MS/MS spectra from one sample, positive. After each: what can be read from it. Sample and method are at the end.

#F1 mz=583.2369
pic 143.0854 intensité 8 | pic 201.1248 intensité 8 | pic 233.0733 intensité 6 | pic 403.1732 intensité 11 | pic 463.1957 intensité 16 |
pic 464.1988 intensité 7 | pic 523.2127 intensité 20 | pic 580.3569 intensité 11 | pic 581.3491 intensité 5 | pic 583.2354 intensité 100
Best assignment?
The ion is C26H40NaO13+. This scan alone may not settle the call. It comes off at 262 s.

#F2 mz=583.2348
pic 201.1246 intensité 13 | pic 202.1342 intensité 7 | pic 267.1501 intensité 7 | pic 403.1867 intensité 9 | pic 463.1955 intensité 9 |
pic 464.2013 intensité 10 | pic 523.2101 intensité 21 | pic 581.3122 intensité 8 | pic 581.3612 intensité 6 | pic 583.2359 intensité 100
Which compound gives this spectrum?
The ion is C26H40NaO13+. This scan alone may not settle the call. It comes off at 263 s.

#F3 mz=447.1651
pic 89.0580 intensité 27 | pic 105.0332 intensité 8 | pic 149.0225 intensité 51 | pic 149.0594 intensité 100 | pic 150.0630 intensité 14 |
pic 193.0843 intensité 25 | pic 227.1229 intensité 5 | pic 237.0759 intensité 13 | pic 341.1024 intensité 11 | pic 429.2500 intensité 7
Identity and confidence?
Tentative composition C23H27O9+. Likely class: Benzene and substituted derivatives. This scan alone may not settle the call. It comes off at 266 s.
Peak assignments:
341.1024 C19H17O6+
237.0759 C12H13O5+
149.0594 C9H9O2+
149.0225 C8H5O3+
105.0332 C7H5O+
Ranked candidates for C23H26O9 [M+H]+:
10% O=C(OCCOCCOCCOCCOC(=O)c1ccccc1C(=O)O)c1ccccc1 (in silico)
5% O=C(OCCOCCOC(=O)c1ccccc1C(=O)OCCOCCO)c1ccccc1 (in silico)
85% not listed

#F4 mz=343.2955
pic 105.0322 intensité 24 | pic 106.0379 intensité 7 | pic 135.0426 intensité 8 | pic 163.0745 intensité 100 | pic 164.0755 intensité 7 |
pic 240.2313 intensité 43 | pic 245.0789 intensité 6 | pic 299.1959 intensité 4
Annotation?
Tentative composition C19H39N2O3+. This scan alone may not settle the call. It comes off at 271 s.
Peak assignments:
240.2313 C15H30NO+
163.0745 C10H11O2+

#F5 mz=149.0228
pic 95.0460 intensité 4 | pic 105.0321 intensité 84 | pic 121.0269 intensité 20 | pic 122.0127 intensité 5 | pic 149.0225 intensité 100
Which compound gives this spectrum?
Tentative composition C8H5O3+. This scan alone may not settle the call. It comes off at 272 s.

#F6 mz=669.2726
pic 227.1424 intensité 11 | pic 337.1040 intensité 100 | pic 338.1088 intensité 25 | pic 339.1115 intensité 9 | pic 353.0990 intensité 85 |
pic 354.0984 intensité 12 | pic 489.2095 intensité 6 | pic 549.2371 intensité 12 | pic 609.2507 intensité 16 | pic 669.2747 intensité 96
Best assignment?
Tentative composition C30H46NaO15+. It comes off at 274 s.
Peak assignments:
669.2747 precursor
609.2507 C28H42NaO13+
489.2095 C24H34NaO9+
227.1424 C16H19O+

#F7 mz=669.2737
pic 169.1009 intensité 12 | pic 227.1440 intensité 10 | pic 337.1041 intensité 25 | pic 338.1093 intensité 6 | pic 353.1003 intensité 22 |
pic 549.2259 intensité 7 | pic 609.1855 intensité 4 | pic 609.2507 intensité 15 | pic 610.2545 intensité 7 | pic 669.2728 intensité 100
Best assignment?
Tentative composition C30H46NaO15+. This scan alone may not settle the call. It comes off at 275 s.
Peak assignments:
669.2728 precursor
609.2507 C28H42NaO13+
169.1009 C13H13+

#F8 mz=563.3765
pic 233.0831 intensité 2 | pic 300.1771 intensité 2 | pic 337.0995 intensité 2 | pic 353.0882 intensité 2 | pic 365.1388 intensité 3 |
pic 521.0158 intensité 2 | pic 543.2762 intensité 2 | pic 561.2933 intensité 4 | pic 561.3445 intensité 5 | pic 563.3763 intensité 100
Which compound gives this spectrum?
The ion is C27H56NaO10+. Another ion of the same compound would help confirm this. It comes off at 275 s.

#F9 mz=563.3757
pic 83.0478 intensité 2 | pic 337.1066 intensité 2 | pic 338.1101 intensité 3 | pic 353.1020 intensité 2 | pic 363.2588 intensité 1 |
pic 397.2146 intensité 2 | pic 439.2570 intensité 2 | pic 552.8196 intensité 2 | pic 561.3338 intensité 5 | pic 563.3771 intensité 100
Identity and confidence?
Tentative composition C27H56NaO10+. Another ion of the same compound would help confirm this. It comes off at 276 s.

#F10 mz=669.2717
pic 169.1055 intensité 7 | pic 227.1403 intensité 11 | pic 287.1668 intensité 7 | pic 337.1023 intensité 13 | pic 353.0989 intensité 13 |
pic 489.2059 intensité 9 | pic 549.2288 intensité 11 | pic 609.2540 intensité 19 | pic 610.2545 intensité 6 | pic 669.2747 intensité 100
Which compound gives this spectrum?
Tentative composition C30H46NaO15+. This scan alone may not settle the call. It comes off at 277 s.

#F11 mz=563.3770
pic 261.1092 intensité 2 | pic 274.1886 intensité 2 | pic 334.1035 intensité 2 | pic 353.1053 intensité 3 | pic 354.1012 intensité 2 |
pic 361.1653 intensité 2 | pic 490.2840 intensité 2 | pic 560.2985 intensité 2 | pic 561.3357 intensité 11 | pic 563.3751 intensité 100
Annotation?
The ion is C27H56NaO10+. Another ion of the same compound would help confirm this. It comes off at 277 s.

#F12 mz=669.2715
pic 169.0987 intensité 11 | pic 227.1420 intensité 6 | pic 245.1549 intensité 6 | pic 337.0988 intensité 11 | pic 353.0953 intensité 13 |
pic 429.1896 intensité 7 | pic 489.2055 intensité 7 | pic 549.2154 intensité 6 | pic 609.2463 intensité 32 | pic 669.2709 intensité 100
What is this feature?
Tentative composition C30H46NaO15+. This scan alone may not settle the call. It comes off at 278 s.

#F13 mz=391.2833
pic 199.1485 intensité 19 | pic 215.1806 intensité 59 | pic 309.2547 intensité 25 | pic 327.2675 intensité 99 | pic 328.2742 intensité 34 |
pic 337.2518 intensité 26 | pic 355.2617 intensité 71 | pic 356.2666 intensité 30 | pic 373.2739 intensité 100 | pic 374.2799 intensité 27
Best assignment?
Tentatively 12-Ketolithocholic acid, CC(CCC(=O)O)C1CCC2C3CCC4CC(O)CCC4(C)C3CC(=O)C12C or a related isomer (C24H38O4, [M+H]+). Likely class: Steroids and steroid derivatives. It comes off at 279 s.
Peak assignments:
373.2739 C24H37O3+
355.2617 C24H35O2+
337.2518 C24H33O+
328.2742 C23H36O+•
327.2675 C23H35O+
199.1485 C15H19+
Ranked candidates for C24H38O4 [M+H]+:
23% 12-Ketolithocholic acid, CC(CCC(=O)O)C1CCC2C3CCC4CC(O)CCC4(C)C3CC(=O)C12C
8% 3beta-Hydroxy-11-oxo-5beta-cholan-24-oic Acid, CC(CCC(=O)O)C1CCC2C3CCC4CC(O)CCC4(C)C3C(=O)CC12C
5% 3a,7k-chenodeoxy-cholic-acid, CC(CCC(=O)O)C1CCC2C3C(=O)CC4CC(O)CCC4(C)C3CCC12C
64% not listed

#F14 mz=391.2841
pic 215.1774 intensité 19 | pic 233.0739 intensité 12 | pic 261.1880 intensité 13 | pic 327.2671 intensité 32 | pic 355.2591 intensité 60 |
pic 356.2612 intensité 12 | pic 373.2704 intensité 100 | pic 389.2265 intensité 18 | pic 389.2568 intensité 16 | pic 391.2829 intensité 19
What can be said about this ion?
The ion is C24H39O4+. It comes off at 280 s.

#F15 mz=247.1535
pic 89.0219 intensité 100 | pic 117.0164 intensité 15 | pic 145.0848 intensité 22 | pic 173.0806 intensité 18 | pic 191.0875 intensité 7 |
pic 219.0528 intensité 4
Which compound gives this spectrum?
The ion is C12H23O5+. This scan alone may not settle the call. It comes off at 282 s.

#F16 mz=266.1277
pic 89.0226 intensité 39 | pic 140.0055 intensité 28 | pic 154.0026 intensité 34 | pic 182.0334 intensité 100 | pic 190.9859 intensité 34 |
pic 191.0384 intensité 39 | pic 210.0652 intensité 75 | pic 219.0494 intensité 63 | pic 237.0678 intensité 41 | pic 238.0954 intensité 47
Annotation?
Neutral losses: C2H4 to 238.0954, C4H8 to 210.0652. Small ions: 89.0226 C3H5O3+. It comes off at 282 s.

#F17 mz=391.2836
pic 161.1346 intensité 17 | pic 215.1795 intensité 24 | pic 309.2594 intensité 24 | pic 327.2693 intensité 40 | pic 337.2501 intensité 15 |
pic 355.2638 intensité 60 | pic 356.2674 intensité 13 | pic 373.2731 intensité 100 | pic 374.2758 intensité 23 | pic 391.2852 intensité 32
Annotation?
The ion is C24H39O4+. This scan alone may not settle the call. It comes off at 284 s.
Peak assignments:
391.2852 precursor
373.2731 C24H37O3+
355.2638 C24H35O2+
327.2693 C23H35O+
215.1795 C16H23+

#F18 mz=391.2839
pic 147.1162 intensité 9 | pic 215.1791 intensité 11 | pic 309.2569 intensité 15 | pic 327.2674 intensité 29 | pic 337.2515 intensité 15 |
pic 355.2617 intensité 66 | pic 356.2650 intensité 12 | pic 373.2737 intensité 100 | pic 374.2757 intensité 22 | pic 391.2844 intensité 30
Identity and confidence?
[M+H]+ of C24H38O4; best candidate, uncertain: 12-Ketolithocholic acid, CC(CCC(=O)O)C1CCC2C3CCC4CC(O)CCC4(C)C3CC(=O)C12C. Likely class: Steroids and steroid derivatives. It comes off at 285 s.
Peak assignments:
391.2844 precursor
373.2737 C24H37O3+
355.2617 C24H35O2+
337.2515 C24H33O+
327.2674 C23H35O+
309.2569 C23H33+
215.1791 C16H23+
147.1162 C11H15+
Ranked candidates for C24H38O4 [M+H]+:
59% 12-Ketolithocholic acid, CC(CCC(=O)O)C1CCC2C3CCC4CC(O)CCC4(C)C3CC(=O)C12C
7% CC(CCC(=O)O)C1CCC2C3CCC4CCCCC4(C)C3C(=O)C(O)C12C
4% 3beta-Hydroxy-11-oxo-5beta-cholan-24-oic Acid, CC(CCC(=O)O)C1CCC2C3CCC4CC(O)CCC4(C)C3C(=O)CC12C
4% 3a,7k-chenodeoxy-cholic-acid, CC(CCC(=O)O)C1CCC2C3C(=O)CC4CC(O)CCC4(C)C3CCC12C
4% 7beta-Hydroxy-12-oxo-5beta-cholan-24-oic Acid, CC(CCC(=O)O)C1CCC2C3C(O)CC4CCCCC4(C)C3CC(=O)C12C
22% not listed

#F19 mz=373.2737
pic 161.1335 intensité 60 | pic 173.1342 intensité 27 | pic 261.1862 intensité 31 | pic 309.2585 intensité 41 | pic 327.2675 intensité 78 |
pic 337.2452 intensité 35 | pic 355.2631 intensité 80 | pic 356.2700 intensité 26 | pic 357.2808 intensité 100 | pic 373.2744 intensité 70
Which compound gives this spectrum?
The ion is C24H37O3+. It comes off at 285 s.

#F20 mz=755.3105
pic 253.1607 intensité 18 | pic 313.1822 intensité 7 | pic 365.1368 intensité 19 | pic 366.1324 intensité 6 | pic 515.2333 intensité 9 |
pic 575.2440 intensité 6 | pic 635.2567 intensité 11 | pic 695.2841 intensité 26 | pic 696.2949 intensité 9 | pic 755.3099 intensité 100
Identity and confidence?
The ion is C34H52NaO17+. This scan alone may not settle the call. It comes off at 286 s.

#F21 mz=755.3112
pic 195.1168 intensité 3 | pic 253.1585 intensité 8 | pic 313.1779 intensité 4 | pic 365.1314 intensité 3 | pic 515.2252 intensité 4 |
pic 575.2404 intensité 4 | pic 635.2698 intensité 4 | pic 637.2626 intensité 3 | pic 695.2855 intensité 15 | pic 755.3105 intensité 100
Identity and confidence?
Tentative composition C34H52NaO17+. This scan alone may not settle the call. It comes off at 286 s.
Peak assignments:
755.3105 precursor
695.2855 C32H48NaO15+
635.2698 C32H43O13+
515.2252 C26H36NaO9+
365.1314 C29H17+
313.1779 C18H26NaO3+
253.1585 C18H21O+
195.1168 C15H15+

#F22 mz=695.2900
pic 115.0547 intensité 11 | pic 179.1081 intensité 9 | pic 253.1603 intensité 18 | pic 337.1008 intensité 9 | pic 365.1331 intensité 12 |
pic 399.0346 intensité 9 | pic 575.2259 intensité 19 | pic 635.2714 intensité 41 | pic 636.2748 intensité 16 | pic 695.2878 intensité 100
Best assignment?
The ion is C32H48NaO15+. This scan alone may not settle the call. It comes off at 287 s.

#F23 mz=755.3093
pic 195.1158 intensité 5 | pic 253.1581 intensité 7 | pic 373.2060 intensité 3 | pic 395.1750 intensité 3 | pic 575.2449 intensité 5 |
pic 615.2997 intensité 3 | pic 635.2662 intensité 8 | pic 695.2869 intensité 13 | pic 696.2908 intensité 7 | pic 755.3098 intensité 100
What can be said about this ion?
Tentative composition C34H52NaO17+. This scan alone may not settle the call. It comes off at 287 s.
Peak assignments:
755.3098 precursor
695.2869 C32H48NaO15+
575.2449 C28H40NaO11+
373.2060 C15H33O10+
253.1581 C18H21O+
195.1158 C15H15+

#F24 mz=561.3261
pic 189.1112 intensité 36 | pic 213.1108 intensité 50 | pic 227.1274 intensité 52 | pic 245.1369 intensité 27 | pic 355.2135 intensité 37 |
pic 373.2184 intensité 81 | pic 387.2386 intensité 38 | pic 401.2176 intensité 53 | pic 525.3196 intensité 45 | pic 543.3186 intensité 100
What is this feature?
Tentative composition C28H49O11+. This scan alone may not settle the call. It comes off at 289 s.

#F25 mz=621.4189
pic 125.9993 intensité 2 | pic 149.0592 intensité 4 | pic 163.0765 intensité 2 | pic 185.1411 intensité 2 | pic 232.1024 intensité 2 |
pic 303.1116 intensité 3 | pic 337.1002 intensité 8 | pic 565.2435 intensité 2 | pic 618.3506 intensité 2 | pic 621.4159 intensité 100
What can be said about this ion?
Tentative composition C30H62NaO11+. Another ion of the same compound would help confirm this. It comes off at 294 s.

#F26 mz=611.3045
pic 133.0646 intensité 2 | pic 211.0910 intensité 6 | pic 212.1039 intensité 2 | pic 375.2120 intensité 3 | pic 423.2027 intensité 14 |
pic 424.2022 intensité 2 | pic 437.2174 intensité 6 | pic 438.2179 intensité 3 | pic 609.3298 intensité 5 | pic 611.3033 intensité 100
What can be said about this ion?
The ion is C29H48NaO12+. This scan alone may not settle the call. It comes off at 294 s.

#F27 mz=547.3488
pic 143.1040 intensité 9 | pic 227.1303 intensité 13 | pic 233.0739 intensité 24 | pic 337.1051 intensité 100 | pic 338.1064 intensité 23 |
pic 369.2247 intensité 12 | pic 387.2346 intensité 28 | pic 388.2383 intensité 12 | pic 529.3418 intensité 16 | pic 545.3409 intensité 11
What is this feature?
Tentative composition C28H51O10+. This scan alone may not settle the call. Some main peaks are unassigned, so the spectrum may be mixed. It comes off at 295 s.

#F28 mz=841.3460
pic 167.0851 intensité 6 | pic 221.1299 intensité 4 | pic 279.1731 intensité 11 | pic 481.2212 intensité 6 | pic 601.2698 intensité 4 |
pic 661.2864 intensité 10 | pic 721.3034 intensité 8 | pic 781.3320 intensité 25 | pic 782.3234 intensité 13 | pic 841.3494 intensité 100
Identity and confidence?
Tentative composition C38H58NaO19+. This scan alone may not settle the call. It comes off at 298 s.
Peak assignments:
841.3494 precursor
661.2864 C25H50NaO18+
601.2698 C25H45O16+
481.2212 C26H34NaO7+
279.1731 C20H23O+
167.0851 C13H11+

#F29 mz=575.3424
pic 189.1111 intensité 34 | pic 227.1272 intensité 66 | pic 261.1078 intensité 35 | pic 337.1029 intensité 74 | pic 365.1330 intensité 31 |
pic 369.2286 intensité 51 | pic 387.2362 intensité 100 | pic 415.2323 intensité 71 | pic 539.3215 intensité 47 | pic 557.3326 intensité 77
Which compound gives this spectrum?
Tentative composition C29H51O11+. It comes off at 300 s.
Peak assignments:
557.3326 C29H49O10+
539.3215 C29H47O9+
415.2323 C21H35O8+
387.2362 C20H35O7+
227.1272 C12H19O4+
189.1111 C9H17O4+

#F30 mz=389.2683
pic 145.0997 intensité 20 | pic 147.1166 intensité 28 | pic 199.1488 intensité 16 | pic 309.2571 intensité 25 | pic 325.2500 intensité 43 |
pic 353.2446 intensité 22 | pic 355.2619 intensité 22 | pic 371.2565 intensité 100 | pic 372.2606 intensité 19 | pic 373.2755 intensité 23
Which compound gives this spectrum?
The ion is C24H37O4+. This scan alone may not settle the call. It comes off at 300 s.
Peak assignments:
371.2565 C24H35O3+
309.2571 C23H33+
199.1488 C15H19+
147.1166 C11H15+
Ranked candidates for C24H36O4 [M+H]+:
28% 3,12-Diketocholanic acid, CC(CCC(=O)O)C1CCC2C3CCC4CC(=O)CCC4(C)C3CC(=O)C12C
72% not listed

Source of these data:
Source: Homo sapiens
Acquired on: maXis
Study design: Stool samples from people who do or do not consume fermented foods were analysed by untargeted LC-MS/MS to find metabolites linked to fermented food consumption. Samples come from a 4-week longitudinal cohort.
Sample: material: feces
Study: Danone fermentation study
Tags: fecal, fermentation, fermented foods
Repository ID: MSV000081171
